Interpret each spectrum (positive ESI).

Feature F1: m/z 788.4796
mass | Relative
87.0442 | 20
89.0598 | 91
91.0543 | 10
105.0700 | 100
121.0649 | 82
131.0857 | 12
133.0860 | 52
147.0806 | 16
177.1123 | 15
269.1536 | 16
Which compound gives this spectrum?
Ion C40H70NO14+, likely [M+NH4]+ of C40H66O14; structure open. RT 11.1 min.

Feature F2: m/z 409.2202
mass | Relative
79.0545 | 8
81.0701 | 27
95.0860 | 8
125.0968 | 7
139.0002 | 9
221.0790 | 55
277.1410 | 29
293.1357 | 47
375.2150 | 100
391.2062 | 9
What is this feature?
Ion C20H34NaO7+, likely [M+Na]+ of C20H34O7; structure open. RT 11.2 min.

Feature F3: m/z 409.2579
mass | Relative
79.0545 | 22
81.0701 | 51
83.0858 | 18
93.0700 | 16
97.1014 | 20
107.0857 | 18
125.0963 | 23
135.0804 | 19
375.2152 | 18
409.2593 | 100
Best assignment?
Ion C23H37O6+, likely [M+H]+ of C23H36O6; structure open. RT 11.2 min.

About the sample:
Source given for the study: Solanum lycopersicum
Instrument: Q Exactive
Material: soil
Extract: methanol-water (1:1)
Method: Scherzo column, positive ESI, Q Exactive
Dataset: Tomato Endophyte Positive Mode
Tags: Tomato, Endophyte
